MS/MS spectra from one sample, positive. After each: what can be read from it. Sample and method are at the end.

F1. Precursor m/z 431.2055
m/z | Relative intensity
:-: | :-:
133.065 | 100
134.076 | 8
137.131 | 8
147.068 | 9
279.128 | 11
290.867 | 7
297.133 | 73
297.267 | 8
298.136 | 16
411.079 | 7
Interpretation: Ion C24H31O7+, likely [M+H]+ of C24H30O7; structure open. A better scan would help confirm this. RT 4.9 min.

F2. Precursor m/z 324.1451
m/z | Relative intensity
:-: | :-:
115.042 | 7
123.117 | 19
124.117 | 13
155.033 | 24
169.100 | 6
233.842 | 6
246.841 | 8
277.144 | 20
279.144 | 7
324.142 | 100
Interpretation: Ion C14H23NNaO6+, likely [M+Na]+ of C14H23NO6; structure open. RT 5.0 min.

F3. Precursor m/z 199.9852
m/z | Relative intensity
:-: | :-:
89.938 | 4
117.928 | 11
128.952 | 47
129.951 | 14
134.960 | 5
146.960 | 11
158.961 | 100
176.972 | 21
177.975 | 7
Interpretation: Reads as inorganic or metal-containing ion. RT 5.3 min.

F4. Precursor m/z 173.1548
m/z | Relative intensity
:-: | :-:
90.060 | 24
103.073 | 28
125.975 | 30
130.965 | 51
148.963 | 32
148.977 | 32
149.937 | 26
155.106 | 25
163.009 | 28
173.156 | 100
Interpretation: Ion formula probably C10H21O2+. Some main peaks are unassigned, so the spectrum may be mixed. RT 5.4 min.

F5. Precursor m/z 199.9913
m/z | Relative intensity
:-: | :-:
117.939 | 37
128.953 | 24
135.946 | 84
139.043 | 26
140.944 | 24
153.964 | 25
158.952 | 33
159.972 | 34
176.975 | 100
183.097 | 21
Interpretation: Reads as inorganic or metal-containing ion. A better scan would help confirm this. RT 5.4 min.

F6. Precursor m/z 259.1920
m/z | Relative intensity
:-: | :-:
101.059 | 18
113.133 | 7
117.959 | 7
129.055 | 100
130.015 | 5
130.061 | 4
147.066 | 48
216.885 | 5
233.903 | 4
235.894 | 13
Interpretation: Fragment formulas: 147.066 C6H11O4+, 129.055 C6H9O3+, 113.133 C8H17+, 101.059 C5H9O2+. Ion C14H27O4+, likely [M+H]+ of C14H26O4; structure open. RT 5.4 min.

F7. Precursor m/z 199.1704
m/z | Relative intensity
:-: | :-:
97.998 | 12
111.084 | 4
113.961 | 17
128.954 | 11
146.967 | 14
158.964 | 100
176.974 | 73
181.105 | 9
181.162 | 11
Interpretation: Ion formula probably C12H23O2+. Some main peaks are unassigned, so the spectrum may be mixed. RT 5.5 min.

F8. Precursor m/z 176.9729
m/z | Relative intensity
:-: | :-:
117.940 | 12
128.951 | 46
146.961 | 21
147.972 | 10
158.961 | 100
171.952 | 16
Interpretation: Ion formula probably CH7O6P2+. RT 5.5 min.
Possible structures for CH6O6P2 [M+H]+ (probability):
0.42 Medronic acid, O=P(O)(O)CP(=O)(O)O
0.58 other

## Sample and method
Organism: Homo sapiens
Mass spectrometer: maXis
Preparation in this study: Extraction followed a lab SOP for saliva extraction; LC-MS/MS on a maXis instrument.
Study design: Cultures of human cells and their media were analysed by LC-MS on a maXis instrument.
Method: maXis
Material: cell culture
Project: Human cell cultures
Accession: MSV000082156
